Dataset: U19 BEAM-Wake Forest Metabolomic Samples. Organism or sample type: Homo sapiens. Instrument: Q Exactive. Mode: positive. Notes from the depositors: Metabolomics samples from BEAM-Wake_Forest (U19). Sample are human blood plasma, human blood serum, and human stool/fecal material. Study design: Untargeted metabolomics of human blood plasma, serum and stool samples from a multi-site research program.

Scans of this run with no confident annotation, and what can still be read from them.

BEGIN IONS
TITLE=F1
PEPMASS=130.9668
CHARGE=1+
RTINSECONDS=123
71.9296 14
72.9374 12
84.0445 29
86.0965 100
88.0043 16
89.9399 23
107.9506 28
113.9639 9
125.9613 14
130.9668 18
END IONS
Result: Likely iron adduct ion: FeC2H5NO2+. (p = 0.97)

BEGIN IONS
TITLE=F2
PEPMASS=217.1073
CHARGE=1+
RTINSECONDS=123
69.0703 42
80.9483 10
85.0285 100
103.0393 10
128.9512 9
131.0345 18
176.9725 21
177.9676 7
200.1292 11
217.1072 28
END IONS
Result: C10H17O5+; most likely C10H16O5 as [M+H]+. No structure assigned. (p = 0.71)

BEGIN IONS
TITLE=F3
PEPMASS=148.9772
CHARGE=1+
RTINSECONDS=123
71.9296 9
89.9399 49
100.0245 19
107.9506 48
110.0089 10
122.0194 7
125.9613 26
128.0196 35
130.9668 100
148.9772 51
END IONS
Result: Likely inorganic or metal-containing ion. (p = 0.80)

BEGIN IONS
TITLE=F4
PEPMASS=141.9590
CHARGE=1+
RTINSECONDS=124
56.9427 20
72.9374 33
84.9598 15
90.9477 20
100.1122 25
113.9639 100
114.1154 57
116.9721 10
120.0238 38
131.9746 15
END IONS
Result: Likely inorganic or metal-containing ion. (p = 0.80)

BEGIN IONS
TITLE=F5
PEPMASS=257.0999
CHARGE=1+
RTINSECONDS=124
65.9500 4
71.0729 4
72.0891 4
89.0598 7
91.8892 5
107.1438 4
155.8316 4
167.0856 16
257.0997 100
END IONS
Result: Composition C10H18NaO6+; not identified further. This ion alone may not settle the call.

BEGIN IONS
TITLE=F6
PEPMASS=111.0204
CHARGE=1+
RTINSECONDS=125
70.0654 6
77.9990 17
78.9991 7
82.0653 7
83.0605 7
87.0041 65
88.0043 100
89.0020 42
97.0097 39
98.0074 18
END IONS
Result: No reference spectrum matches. No formula scored well.

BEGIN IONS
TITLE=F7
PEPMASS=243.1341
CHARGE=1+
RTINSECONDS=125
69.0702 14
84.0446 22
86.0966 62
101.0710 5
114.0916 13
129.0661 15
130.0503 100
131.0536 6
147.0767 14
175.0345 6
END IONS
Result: C11H19N2O4+; most likely C11H18N2O4 as [M+H]+. No structure assigned. Class: Carboxylic acids and derivatives. (p = 0.71)

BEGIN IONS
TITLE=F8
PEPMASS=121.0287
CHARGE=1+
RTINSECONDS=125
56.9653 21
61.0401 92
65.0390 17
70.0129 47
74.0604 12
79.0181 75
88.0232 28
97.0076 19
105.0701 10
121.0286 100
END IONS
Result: Ion formula probably C7H5O2+. Possibly formed in the source.

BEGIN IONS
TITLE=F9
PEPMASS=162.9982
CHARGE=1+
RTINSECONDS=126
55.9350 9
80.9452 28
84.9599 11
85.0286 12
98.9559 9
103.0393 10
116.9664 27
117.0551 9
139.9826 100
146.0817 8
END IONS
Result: Likely inorganic or metal-containing ion. (p = 0.65)

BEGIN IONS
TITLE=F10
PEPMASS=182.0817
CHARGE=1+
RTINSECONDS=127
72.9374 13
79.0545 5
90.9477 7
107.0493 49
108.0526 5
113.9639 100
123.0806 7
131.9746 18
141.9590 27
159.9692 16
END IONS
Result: Ion formula probably C9H12NO3+. Possibly formed in the source. Much of the strong signal is not assigned to this ion.

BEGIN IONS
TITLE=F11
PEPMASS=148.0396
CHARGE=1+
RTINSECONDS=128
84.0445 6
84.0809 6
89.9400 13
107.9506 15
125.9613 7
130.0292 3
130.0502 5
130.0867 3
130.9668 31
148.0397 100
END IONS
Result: Ion formula probably C8H6NO2+. The call may need more than this one scan.

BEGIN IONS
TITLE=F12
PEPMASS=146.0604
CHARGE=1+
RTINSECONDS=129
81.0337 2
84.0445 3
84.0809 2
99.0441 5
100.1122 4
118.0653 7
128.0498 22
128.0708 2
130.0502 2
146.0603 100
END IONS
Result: Assigned ions: 128.0498 C9H6N+, 118.0653 C8H8N+, 81.0337 C5H5O+. Ion formula probably C9H8NO+. (p = 0.78)

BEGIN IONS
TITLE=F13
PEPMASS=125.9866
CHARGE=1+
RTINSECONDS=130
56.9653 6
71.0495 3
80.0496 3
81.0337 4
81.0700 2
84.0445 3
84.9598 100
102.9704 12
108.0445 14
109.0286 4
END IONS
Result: Likely calcium adduct ion: CaC3H4NO2+. (p = 0.65)

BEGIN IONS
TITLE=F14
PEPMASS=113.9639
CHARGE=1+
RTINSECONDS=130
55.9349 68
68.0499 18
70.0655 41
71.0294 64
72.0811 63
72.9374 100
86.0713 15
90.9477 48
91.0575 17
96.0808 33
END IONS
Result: Likely iron adduct ion: FeC2H4NO+. A better scan would help confirm this. (p = 0.95)

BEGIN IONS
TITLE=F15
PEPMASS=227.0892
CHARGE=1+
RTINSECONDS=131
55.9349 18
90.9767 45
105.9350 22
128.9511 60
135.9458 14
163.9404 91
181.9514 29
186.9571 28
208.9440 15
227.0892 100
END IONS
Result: Likely inorganic or metal-containing ion. (p = 0.80)

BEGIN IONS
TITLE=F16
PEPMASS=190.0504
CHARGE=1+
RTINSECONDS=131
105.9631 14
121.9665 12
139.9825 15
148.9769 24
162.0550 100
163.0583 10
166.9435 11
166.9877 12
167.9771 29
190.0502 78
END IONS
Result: [M+H]+ of C10H7NO3; best candidate, uncertain: Kynurenic acid, O=C(O)c1cc(=O)c2ccccc2[nH]1.

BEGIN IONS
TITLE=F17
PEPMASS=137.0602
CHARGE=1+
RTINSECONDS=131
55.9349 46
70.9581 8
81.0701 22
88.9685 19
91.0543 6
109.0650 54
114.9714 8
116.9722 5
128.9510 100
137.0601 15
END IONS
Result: Composition C8H9O2+; not identified further. Much of the strong signal is not assigned to this ion.

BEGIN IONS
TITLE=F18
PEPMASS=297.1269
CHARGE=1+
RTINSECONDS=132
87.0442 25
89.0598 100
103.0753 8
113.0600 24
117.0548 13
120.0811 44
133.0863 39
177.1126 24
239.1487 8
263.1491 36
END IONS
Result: [M+H]+ of C14H20N2O3S; a weak lead is H-Phe-Met-OH, CSCCC(NC(=O)C(N)Cc1ccccc1)C(=O)O or something close to it. Class: Carboxylic acids and derivatives. A better scan would help confirm this. (p = 0.53).
Possible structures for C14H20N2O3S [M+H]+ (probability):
H-Phe-Met-OH, CSCCC(NC(=O)C(N)Cc1ccccc1)C(=O)O: 53%
other: 47%

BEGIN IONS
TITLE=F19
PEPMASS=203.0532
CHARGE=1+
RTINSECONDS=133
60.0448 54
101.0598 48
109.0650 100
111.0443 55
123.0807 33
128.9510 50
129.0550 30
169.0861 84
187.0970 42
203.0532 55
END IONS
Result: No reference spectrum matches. No formula scored well. Small ions: 101.0598 C5H9O2+, 60.0448 C2H6NO+.

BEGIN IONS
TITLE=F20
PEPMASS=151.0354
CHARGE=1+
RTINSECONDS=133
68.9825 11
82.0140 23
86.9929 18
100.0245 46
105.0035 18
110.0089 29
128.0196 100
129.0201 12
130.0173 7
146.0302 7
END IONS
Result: Likely magnesium adduct ion: MgC5H7N2O2+. (p = 0.79)

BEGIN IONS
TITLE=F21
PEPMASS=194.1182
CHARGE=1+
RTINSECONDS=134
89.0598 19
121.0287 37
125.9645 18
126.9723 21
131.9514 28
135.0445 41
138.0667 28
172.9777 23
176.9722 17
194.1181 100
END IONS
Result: Ion formula probably C11H16NO2+. A better scan would help confirm this.

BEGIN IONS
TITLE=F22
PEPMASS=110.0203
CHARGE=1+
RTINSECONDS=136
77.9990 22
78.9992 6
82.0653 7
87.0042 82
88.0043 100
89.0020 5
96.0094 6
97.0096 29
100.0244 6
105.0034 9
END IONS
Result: Likely magnesium adduct ion: MgC2H4N3O+. (p = 0.91)

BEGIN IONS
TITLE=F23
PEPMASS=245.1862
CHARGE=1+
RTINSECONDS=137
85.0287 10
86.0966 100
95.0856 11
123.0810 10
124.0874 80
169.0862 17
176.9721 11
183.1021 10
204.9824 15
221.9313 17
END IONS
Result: C12H25N2O3+; most likely C12H24N2O3 as [M+H]+. No structure assigned.

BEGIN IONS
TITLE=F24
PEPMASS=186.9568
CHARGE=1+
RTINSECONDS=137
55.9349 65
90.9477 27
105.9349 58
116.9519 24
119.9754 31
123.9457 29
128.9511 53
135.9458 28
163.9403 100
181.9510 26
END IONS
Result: Likely inorganic or metal-containing ion. (p = 0.80)

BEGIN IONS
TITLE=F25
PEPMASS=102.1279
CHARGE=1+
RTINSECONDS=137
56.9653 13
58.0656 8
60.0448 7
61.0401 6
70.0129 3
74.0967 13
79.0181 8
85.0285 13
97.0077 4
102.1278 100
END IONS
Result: Assigned ions: 74.0967 C4H12N+, 58.0656 C3H8N+. C6H16N+; most likely C6H15N as [M+H]+. No structure assigned.

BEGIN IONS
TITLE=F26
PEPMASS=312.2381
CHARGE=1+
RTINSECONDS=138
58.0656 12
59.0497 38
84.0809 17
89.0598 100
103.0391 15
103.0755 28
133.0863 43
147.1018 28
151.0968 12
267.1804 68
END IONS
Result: Ion formula probably C14H34NO6+. The call may need more than this one scan. (p = 0.71)

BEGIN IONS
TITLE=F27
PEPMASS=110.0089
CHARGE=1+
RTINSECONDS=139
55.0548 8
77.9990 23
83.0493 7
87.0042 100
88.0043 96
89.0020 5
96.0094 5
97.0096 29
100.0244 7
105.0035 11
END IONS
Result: Likely magnesium adduct ion: MgC3H4NO2+. A better scan would help confirm this. (p = 0.92)

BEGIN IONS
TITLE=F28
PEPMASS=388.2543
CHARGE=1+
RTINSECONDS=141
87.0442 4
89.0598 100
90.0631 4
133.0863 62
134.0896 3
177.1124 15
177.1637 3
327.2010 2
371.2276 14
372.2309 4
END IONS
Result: Fragments: 177.1124 C8H17O4+, 133.0863 C6H13O3+, 89.0598 C4H9O2+. [M+NH4]+ of C16H34O9, probably Octaethylene glycol, OCCOCCOCCOCCOCCOCCOCCOCCO. Class: Organooxygen compounds. (p = 0.74).
Possible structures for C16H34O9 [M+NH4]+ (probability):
Octaethylene glycol, OCCOCCOCCOCCOCCOCCOCCOCCO: 74%
other: 26%

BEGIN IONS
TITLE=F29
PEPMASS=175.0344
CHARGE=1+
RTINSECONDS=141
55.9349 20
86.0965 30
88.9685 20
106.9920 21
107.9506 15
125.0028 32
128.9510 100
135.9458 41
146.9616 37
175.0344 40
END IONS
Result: Likely inorganic or metal-containing ion. (p = 0.80)

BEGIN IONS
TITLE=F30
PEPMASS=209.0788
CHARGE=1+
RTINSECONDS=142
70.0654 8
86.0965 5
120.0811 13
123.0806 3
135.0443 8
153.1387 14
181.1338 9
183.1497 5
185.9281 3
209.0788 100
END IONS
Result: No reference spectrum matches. No formula scored well. Small ions: 123.0806 C8H11O+, 70.0654 C4H8N+. Often a marker: 70.0654 (proline immonium); isomers are possible.
